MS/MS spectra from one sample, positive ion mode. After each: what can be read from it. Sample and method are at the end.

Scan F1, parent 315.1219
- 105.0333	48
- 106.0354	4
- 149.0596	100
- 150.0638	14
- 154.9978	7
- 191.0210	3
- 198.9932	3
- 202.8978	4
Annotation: [M+H]+ of C18H18O5, probably Diethylene glycol dibenzoate, O=C(OCCOCCOC(=O)c1ccccc1)c1ccccc1. A better scan would help confirm this. RT = 0.5 min.
Fragment ions: 149.0596 C9H9O2+ (piece *CCOC(=O)c1ccccc1) | 105.0333 C7H5O+ benzoyl
Possible structures for C18H18O5 [M+H]+ (probability): Diethylene glycol dibenzoate, O=C(OCCOCCOC(=O)c1ccccc1)c1ccccc1 80% | none of these 20%

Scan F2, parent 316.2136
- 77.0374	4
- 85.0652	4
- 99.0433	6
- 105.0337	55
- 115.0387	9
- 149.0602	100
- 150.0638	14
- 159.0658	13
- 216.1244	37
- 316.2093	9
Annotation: Tentatively COC(=O)CCC(=O)OCCN1C(C)(C)CC(O)CC1(C)C or a related isomer (C16H29NO5, [M+H]+). A better scan would help confirm this. RT = 1.5 min.
Fragment ions: 316.2093 C16H30NO5+ precursor | 216.1244 C10H18NO4+ | 159.0658 C7H11O4+ | 149.0602 C9H9O2+ | 115.0387 C5H7O3+ | 105.0337 C7H5O+ | 99.0433 C5H7O2+ | 85.0652 C5H9O+ | 77.0374 C6H5+
Possible structures for C16H29NO5 [M+H]+ (probability): COC(=O)CCC(=O)OCCN1C(C)(C)CC(O)CC1(C)C 33% | C=C(CC(=O)OC)OOCCN1C(C)(C)CC(O)CC1(C)C 6% | COC(=O)CCC(=O)OCCN1C(C)(C)CCC(O)C1(C)C 4% | none of these 57%

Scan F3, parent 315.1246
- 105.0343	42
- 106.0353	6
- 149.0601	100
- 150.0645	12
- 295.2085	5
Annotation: [M+H]+ of C18H18O5; best candidate, uncertain: Diethylene glycol dibenzoate, O=C(OCCOCCOC(=O)c1ccccc1)c1ccccc1. RT = 2.0 min.
Fragment ions: 149.0601 C9H9O2+ | 105.0343 C7H5O+
Possible structures for C18H18O5 [M+H]+ (probability): Diethylene glycol dibenzoate, O=C(OCCOCCOC(=O)c1ccccc1)c1ccccc1 69% | none of these 31%

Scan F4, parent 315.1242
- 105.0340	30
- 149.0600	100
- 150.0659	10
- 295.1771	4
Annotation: [M+H]+ of C18H18O5; best candidate, uncertain: Diethylene glycol dibenzoate, O=C(OCCOCCOC(=O)c1ccccc1)c1ccccc1. RT = 2.0 min.
Fragment ions: 149.0600 C9H9O2+ | 105.0340 C7H5O+
Possible structures for C18H18O5 [M+H]+ (probability): Diethylene glycol dibenzoate, O=C(OCCOCCOC(=O)c1ccccc1)c1ccccc1 69% | none of these 31%

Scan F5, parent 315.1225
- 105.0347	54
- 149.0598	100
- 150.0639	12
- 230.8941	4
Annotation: [M+H]+ of C18H18O5; best candidate, uncertain: Diethylene glycol dibenzoate, O=C(OCCOCCOC(=O)c1ccccc1)c1ccccc1. RT = 2.1 min.
Fragment ions: 149.0598 C9H9O2+ | 105.0347 C7H5O+
Possible structures for C18H18O5 [M+H]+ (probability): Diethylene glycol dibenzoate, O=C(OCCOCCOC(=O)c1ccccc1)c1ccccc1 69% | none of these 31%

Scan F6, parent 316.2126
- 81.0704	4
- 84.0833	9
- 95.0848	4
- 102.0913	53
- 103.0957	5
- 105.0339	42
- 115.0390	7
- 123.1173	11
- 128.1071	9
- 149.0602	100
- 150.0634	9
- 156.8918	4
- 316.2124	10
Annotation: A weak lead: CAR 9:1;O, C16H29NO5, [M+H]+. A better scan would help confirm this. RT = 2.5 min.
Fragment ions: 316.2124 C16H30NO5+ precursor | 149.0602 C9H9O2+ | 128.1071 C7H14NO+ | 123.1173 C9H15+ | 115.0390 C5H7O3+ | 105.0339 C7H5O+ | 102.0913 C5H12NO+ | 95.0848 C7H11+

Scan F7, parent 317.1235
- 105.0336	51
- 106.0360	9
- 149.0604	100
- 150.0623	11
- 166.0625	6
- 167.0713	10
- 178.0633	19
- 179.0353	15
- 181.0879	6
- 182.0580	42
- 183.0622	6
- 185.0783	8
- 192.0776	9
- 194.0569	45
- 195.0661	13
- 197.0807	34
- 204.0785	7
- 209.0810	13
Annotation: C14H21O8+; most likely C14H20O8 as [M+H]+. No structure assigned. A better scan would help confirm this. RT = 2.6 min.
Fragment ions: 209.0810 C11H13O4+ | 197.0807 C10H13O4+ | 195.0661 C10H11O4+ | 181.0879 C10H13O3+ | 167.0713 C9H11O3+ | 149.0604 C9H9O2+ | 105.0336 C7H5O+

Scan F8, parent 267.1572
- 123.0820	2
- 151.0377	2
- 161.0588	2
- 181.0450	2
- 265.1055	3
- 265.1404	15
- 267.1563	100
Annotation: Composition C15H23O4+; not identified further. A better scan would help confirm this. RT = 3.2 min

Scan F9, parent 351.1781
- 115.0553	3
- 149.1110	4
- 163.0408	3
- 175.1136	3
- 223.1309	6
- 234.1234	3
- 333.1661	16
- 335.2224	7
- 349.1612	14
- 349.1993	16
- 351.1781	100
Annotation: Best ion formula, uncertain: C17H28NaO6+. A better scan would help confirm this. RT = 3.7 min

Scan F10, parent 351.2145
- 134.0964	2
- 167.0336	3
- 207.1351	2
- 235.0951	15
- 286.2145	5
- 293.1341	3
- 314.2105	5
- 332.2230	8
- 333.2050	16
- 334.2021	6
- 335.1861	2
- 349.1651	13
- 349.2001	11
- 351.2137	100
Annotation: C18H32NaO5+; most likely C18H32O5 as [M+Na]+. No structure assigned. A better scan would help confirm this. RT = 3.9 min.
Fragment ions: 351.2137 C18H32NaO5+ precursor | 335.1861 C17H28NaO5+ | 333.2050 C18H30NaO4+ | 293.1341 C14H22NaO5+ | 235.0951 C11H16NaO4+ | 207.1351 C11H20NaO2+

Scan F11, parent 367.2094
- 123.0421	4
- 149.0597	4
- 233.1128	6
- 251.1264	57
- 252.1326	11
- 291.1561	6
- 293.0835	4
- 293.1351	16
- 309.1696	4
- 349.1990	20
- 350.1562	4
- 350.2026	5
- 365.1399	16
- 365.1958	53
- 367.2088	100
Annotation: Best ion formula, uncertain: C18H32NaO6+. RT = 3.9 min.
Fragment ions: 367.2088 C18H32NaO6+ precursor | 349.1990 C18H30NaO5+ | 293.1351 C14H22NaO5+ | 291.1561 C15H24NaO4+ | 251.1264 C12H20NaO4+ | 233.1128 C12H18NaO3+ | 149.0597 C9H9O2+ | 123.0421 C5H8NaO2+

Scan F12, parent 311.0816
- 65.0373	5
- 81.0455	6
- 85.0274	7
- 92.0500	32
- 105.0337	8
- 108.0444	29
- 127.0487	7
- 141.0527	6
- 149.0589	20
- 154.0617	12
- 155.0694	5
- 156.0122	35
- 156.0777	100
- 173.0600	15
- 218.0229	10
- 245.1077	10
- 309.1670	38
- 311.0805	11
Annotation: [M+H]+ of C12H14N4O4S, probably Sulfadimethoxine, COc1cc(NS(=O)(=O)c2ccc(N)cc2)nc(OC)n1. RT = 3.9 min.
Fragment ions: 311.0805 C12H15N4O4S+ precursor | 218.0229 C6H8N3O4S+ (piece *S(=O)(=O)Nc1cc(OC)nc(OC)n1) | 156.0777 C6H10N3O2+ (piece *Nc1cc(OC)nc(OC)n1) | 156.0122 C6H6NO2S+ (piece *S(=O)(=O)c1ccc(N)cc1) | 155.0694 C8H11O3+ | 154.0617 C6H8N3O2+ (piece *Nc1cc(OC)nc(OC)n1) | 149.0589 C9H9O2+ | 127.0487 C5H7N2O2+ | 108.0444 C6H6NO+ | 105.0337 C7H5O+ | 92.0500 C6H6N+ (piece *c1ccc(N)cc1) | 81.0455 C4H5N2+ | 65.0373 C5H5+
Possible structures for C12H14N4O4S [M+H]+ (probability): Sulfadimethoxine, COc1cc(NS(=O)(=O)c2ccc(N)cc2)nc(OC)n1 75% | sulphamoprine, COc1cc(OC)nc(NS(=O)(=O)c2ccc(N)cc2)n1 9% | Sulfadoxine, COc1ncnc(NS(=O)(=O)c2ccc(N)cc2)c1OC 5% | none of these 11%

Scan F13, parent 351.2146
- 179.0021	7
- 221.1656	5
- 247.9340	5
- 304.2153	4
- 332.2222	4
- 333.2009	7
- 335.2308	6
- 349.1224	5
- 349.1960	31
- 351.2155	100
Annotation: Best ion formula, uncertain: C18H32NaO5+. A better scan would help confirm this. RT = 4.0 min

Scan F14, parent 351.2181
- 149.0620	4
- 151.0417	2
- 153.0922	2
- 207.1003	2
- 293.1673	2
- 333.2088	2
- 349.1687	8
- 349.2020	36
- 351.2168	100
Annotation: C18H32NaO5+; most likely C18H32O5 as [M+Na]+. No structure assigned. RT = 4.1 min

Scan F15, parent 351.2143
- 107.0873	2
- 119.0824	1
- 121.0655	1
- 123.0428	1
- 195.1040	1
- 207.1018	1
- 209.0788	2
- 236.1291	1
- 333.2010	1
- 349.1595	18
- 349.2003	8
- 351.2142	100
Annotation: Best ion formula, uncertain: C18H32NaO5+. RT = 4.2 min

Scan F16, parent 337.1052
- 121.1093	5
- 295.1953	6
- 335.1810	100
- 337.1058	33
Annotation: Composition C18H18NaO5+; not identified further. This ion alone may not settle the call. Some main peaks are unassigned, so the spectrum may be mixed. RT = 4.4 min

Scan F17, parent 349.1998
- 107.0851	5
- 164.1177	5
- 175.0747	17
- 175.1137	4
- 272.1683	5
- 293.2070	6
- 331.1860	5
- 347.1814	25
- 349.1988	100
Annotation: Best ion formula, uncertain: C18H30NaO5+. This ion alone may not settle the call. RT = 4.5 min.
Fragment ions: 349.1988 C18H30NaO5+ precursor | 331.1860 C18H28NaO4+ | 293.2070 C16H30NaO3+ | 175.1137 C12H15O+

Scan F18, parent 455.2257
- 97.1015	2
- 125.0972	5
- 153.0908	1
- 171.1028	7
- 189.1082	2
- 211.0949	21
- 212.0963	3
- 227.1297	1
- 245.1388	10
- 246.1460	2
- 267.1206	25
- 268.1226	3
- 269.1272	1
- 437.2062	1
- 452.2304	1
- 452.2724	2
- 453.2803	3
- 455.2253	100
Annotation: Best ion formula, uncertain: C21H36NaO9+. RT = 4.8 min.
Fragment ions: 455.2253 C21H36NaO9+ precursor | 171.1028 C9H15O3+ | 125.0972 C8H13O+ | 97.1015 C7H13+

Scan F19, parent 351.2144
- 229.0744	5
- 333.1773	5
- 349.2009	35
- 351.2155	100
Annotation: Best ion formula, uncertain: C18H32NaO5+. A better scan would help confirm this. RT = 4.9 min

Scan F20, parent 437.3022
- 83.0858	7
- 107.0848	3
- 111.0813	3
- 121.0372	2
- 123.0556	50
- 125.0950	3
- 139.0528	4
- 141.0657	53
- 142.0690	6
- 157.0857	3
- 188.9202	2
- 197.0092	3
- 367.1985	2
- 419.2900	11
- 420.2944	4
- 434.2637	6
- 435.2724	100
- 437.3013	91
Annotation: Best ion formula, uncertain: C24H41N2O5+. A better scan would help confirm this. RT = 5.0 min.
Fragment ions: 437.3013 C24H41N2O5+ precursor | 419.2900 C24H39N2O4+ | 141.0657 C6H9N2O2+ | 123.0556 C6H7N2O+ | 83.0858 C6H11+

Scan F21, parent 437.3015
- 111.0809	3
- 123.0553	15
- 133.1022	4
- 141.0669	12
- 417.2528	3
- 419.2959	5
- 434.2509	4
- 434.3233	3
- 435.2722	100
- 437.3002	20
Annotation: Best ion formula, uncertain: C24H41N2O5+. A better scan would help confirm this. Some main peaks are unassigned, so the spectrum may be mixed. RT = 5.1 min

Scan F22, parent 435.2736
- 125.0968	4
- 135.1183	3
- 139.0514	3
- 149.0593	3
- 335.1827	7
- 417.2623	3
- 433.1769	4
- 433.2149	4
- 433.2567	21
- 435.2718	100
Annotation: Losses from the precursor: H2O to 417.2623. By mass alone: 135.1183 C10H15+. Formula candidates: C20H39N2O8+ 0.21; C23H40NaO6+ 0.13. RT = 5.2 min

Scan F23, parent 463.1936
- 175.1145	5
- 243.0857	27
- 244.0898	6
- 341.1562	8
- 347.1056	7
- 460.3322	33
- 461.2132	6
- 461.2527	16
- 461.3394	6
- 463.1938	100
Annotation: Composition C22H32NaO9+; not identified further. A better scan would help confirm this. RT = 5.4 min

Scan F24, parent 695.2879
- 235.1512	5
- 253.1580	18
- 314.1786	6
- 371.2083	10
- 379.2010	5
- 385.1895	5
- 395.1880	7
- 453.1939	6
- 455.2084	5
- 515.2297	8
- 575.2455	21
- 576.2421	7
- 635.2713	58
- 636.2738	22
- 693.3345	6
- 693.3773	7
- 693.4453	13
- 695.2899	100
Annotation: Best ion formula, uncertain: C32H48NaO15+. RT = 5.5 min.
Fragment ions: 695.2899 C32H48NaO15+ precursor | 385.1895 C19H29O8+ | 235.1512 C18H19+

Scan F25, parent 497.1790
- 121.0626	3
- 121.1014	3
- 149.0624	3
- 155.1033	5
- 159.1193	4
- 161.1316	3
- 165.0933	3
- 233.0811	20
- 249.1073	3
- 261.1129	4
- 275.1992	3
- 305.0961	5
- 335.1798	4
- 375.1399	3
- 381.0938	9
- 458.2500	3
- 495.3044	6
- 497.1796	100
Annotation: Best ion formula, uncertain: C25H30NaO9+. A better scan would help confirm this. RT = 5.6 min.
Fragment ions: 497.1796 C25H30NaO9+ precursor | 381.0938 C19H18NaO7+ | 375.1399 C18H24NaO7+ | 249.1073 C12H18NaO4+ | 155.1033 C7H16NaO2+ | 121.1014 C9H13+ | 121.0626 C6H10NaO+

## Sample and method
Organism: Homo sapiens
Instrument: maXis
Clinical group: pregnant
Method: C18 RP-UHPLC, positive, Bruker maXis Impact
Material: rectal swab
Treatment: before probiotic supplement
Dataset: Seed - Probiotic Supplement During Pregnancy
